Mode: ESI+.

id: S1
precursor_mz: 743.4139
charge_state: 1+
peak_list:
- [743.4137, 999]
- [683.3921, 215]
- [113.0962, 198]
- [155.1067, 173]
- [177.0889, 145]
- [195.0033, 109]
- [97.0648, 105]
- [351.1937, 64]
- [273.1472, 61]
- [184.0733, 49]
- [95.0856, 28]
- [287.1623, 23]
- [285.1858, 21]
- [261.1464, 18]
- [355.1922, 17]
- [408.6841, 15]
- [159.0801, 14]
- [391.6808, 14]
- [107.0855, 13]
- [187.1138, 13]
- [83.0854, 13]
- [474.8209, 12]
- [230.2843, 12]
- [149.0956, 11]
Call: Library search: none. No formula scored well. Precursor loses C2H4O2 to 683.3921. Fragments with one fitting formula: 155.1067 C9H15O2+, 113.0962 C7H13O+, 107.0855 C8H11+, 97.0648 C6H9O+, 95.0856 C7H11+, 83.0854 C6H11+. Observed at 10.4 min.

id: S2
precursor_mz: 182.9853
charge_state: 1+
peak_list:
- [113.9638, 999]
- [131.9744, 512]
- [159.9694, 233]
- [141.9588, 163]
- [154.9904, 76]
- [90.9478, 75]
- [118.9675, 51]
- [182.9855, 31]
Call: Likely inorganic or metal-containing ion. Confidence 0.80. Observed at 10.4 min.

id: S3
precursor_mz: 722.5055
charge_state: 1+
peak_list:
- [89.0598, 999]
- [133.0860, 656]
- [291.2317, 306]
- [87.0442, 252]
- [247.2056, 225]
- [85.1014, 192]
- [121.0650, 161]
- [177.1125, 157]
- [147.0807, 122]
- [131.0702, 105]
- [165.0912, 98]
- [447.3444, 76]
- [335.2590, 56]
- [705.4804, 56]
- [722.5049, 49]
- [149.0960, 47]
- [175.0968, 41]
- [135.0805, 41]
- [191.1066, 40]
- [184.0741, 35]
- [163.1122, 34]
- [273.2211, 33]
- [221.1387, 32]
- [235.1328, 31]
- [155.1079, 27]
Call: Tentatively CCCCCCCCCc1ccc(OCCOCCOCCOCCOCCOCCOCCOCCOCCOCCOCCO)cc1 or a related isomer (C37H68O12, [M+NH4]+). Likely class: Phenol ethers. Confidence 0.52. Observed at 10.6 min.
Annotated peaks: 85.1014: C6H13+; 87.0442: C4H7O2+; 89.0598: C4H9O2+; 121.0650: C8H9O+; 131.0702: C6H11O3+; 133.0860: C6H13O3+; 135.0805: C9H11O+; 147.0807: C10H11O+; 149.0960: C10H13O+; 165.0912: C10H13O2+; 175.0968: C8H15O4+; 177.1125: C8H17O4+; 191.1066: C12H15O2+; 247.2056: C17H27O+; 291.2317: C19H31O2+; 335.2590: C21H35O3+; 705.4804: C37H69O12+ loss of NH3; 722.5049: C37H72NO12+ (precursor)
Candidates for C37H68O12 [M+NH4]+, with the chance of each: CCCCCCCCCc1ccc(OCCOCCOCCOCCOCCOCCOCCOCCOCCOCCOCCO)cc1 0.37; CCCCCCC(C)(C)c1ccc(OCCOCCOCCOCCOCCOCCOCCOCCOCCOCCOCCO)cc1 0.11; CCC(C)CCC(CC)c1ccc(OCCOCCOCCOCCOCCOCCOCCOCCOCCOCCOCCO)cc1 0.06; not listed 0.46

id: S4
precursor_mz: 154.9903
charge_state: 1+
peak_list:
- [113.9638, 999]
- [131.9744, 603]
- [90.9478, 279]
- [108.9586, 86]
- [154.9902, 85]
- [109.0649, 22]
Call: Likely inorganic or metal-containing ion. Confidence 0.80. Observed at 10.6 min.

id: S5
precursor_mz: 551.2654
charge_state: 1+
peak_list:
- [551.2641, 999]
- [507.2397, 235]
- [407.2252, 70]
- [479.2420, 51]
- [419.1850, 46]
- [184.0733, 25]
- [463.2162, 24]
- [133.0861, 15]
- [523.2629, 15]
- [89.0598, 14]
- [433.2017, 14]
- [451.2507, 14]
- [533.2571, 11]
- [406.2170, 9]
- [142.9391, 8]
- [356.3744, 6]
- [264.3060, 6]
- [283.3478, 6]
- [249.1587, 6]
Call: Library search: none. Formula candidates: C27H44NaO8S+ (score 0.42, explains 77%). Fragments with one fitting formula: 133.0861 C6H13O3+, 89.0598 C4H9O2+. Observed at 10.6 min.

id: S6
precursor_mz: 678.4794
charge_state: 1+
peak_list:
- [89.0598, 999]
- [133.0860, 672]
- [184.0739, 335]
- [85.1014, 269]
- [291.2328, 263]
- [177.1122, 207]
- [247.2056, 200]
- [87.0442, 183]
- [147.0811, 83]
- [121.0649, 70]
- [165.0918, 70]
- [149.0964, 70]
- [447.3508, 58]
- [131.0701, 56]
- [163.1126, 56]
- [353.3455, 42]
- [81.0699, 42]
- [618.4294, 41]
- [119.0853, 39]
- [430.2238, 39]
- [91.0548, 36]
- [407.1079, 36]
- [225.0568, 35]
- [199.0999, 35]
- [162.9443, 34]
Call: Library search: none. No formula scored well. Fragments with one fitting formula: 149.0964 C10H13O+, 133.0860 C6H13O3+, 131.0701 C6H11O3+, 121.0649 C8H9O+, 89.0598 C4H9O2+, 87.0442 C4H7O2+, 85.1014 C6H13+. Commonly read as 133.0860 (polyethylene glycol unit), 89.0598 (polyethylene glycol unit), though other structures fit. Observed at 10.6 min.

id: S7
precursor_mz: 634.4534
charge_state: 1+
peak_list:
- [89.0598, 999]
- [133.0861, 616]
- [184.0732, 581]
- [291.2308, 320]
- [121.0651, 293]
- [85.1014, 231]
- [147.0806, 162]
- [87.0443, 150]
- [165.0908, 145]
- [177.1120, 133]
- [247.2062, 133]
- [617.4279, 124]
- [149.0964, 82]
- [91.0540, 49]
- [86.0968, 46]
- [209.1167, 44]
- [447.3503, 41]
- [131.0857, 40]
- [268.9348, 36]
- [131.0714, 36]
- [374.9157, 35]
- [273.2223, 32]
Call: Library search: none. No formula scored well. Precursor loses NH3 to 617.4279. Fragments with one fitting formula: 149.0964 C10H13O+, 133.0861 C6H13O3+, 121.0651 C8H9O+, 89.0598 C4H9O2+, 87.0443 C4H7O2+, 85.1014 C6H13+. Commonly read as 133.0861 (polyethylene glycol unit), 89.0598 (polyethylene glycol unit), though other structures fit. Observed at 10.7 min.

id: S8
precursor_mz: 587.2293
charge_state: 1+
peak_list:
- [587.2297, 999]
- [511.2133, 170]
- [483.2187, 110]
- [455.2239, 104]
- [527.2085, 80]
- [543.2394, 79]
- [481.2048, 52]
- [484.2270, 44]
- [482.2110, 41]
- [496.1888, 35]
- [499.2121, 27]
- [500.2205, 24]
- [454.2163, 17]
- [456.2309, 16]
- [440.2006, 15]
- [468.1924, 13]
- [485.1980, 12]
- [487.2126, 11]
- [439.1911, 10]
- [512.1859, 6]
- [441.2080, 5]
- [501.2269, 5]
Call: C35H31N4O5+; most likely C35H30N4O5 as [M+H]+. No structure assigned. Likely class: Tetrapyrroles and derivatives. Confidence 0.74. Observed at 10.7 min.
Annotated peaks: 440.2006: C32H26NO+ loss of C3H5N3O4; 454.2163: C33H28NO+ loss of C2H3N3O4; 455.2239: C31H27N4+ loss of C4H4O5; 468.1924: C28H26N3O4+ loss of C7H5NO; 481.2048: C34H27NO2+•; 482.2110: C34H28NO2+ loss of CH3N3O3; 484.2270: C34H30NO2+ loss of CHN3O3; 485.1980: C31H25N4O2+ loss of C4H6O3; 487.2126: C31H27N4O2+ loss of C4H4O3; 496.1888: C29H26N3O5+ loss of C6H5N; 499.2121: C32H27N4O2+ loss of C3H4O3; 500.2205: C32H28N4O2+•; 511.2133: C33H27N4O2+ loss of C2H4O3; 527.2085: C33H27N4O3+ loss of C2H4O2; 543.2394: C34H31N4O3+ loss of CO2; 587.2297: C35H31N4O5+ (precursor)
Candidates for C35H30N4O5 [M+H]+, with the chance of each: C=CC1=C(C)c2cc3[nH]c(c(C=CC(=O)O)c3C)c3c4nc(cc5[nH]c(cc1n2)c(C)c5C=C)C(C)=C4C(=O)C3C(=O)OC 0.30; not listed 0.70

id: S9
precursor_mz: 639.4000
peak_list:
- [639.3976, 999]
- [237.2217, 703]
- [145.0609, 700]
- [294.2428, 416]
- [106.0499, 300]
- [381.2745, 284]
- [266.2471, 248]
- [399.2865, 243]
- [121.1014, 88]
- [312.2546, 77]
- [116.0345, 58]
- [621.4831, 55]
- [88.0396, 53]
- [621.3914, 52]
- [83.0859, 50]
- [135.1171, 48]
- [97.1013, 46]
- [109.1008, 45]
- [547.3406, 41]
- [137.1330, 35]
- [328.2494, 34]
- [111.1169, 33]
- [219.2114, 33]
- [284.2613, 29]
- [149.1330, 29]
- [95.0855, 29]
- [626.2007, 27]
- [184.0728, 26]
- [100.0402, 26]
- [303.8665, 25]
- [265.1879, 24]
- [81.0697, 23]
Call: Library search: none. Formula candidates: C37H55N2O7+ (score 0.62, explains 97%). The first would be C37H54N2O7 as [M+H]+. Under C37H55N2O7+: assigned ions: 621.3914 C37H53N2O6+, 547.3406 C35H47O5+, 399.2865 C21H39N2O5+, 381.2745 C21H37N2O4+, 328.2494 C18H34NO4+, 312.2546 C18H34NO3+, 294.2428 C18H32NO2+, 266.2471 C17H32NO+, 237.2217 C16H29O+, 219.2114 C16H27+, 149.1330 C11H17+, 145.0609 C5H9N2O3+, 137.1330 C10H17+, 135.1171 C10H15+, 121.1014 C9H13+, 116.0345 C4H6NO3+, 111.1169 C8H15+, 109.1008 C8H13+, 106.0499 C3H8NO3+, 97.1013 C7H13+, 95.0855 C7H11+, 88.0396 C3H6NO2+, 83.0859 C6H11+. Observed at 10.8 min.

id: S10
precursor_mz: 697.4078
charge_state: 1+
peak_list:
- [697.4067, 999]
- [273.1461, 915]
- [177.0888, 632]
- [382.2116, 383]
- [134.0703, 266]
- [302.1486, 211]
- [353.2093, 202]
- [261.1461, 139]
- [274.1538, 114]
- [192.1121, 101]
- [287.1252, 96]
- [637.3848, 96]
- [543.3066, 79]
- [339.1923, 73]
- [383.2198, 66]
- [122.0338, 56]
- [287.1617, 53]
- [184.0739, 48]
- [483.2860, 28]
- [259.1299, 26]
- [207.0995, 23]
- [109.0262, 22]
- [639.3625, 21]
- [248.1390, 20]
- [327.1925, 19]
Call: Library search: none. Formula candidates: C42H58NaO7+ (score 0.16, explains 97%). Observed at 10.8 min.

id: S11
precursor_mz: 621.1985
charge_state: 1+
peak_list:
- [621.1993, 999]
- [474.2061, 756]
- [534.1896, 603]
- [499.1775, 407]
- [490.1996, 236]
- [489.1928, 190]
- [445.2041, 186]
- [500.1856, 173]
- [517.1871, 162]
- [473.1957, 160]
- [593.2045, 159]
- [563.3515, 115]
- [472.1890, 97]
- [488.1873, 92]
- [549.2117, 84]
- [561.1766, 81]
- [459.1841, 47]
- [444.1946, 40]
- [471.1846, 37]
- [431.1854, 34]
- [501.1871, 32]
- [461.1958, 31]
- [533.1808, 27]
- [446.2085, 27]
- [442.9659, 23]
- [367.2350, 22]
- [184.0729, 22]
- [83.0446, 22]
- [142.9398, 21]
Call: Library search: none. No formula scored well. Precursor loses CO to 593.2045, C2H4O2 to 561.1766. Observed at 10.8 min.

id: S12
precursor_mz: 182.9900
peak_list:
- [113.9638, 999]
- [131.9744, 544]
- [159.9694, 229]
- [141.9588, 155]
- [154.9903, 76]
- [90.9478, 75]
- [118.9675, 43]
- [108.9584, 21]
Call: Likely inorganic or metal-containing ion. Confidence 0.80. Observed at 10.8 min.

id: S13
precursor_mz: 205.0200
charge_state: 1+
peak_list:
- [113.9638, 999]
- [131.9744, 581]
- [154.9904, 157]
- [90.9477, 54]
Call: Likely inorganic or metal-containing ion. Confidence 0.80. Observed at 10.8 min.

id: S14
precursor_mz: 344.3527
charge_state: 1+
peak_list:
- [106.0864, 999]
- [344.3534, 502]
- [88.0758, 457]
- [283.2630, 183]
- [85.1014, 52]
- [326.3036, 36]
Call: Best ion formula, uncertain: C21H46NO2+. Confidence 0.78. Observed at 10.9 min.
Annotated peaks: 85.1014: C6H13+; 344.3534: C21H46NO2+ (precursor)

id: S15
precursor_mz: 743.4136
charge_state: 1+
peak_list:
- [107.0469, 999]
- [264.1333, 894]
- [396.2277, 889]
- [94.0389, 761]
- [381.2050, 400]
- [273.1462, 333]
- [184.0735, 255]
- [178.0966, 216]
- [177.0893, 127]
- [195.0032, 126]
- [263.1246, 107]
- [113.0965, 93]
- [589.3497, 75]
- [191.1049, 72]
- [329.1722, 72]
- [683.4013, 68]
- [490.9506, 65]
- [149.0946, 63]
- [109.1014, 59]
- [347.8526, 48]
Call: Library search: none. Formula candidates: C43H60NaO9+ (score 0.19, explains 86%). Fragments with one fitting formula: 113.0965 C7H13O+, 109.1014 C8H13+. Observed at 10.9 min.

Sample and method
Source given for the study: environmental samples
Instrument: Q Exactive
Sample metadata: method: C18 reverse phase, positive ESI, Q Exactive; extract: PPL solid-phase extraction, methanol elution; material: seawater dissolved organic matter
Title: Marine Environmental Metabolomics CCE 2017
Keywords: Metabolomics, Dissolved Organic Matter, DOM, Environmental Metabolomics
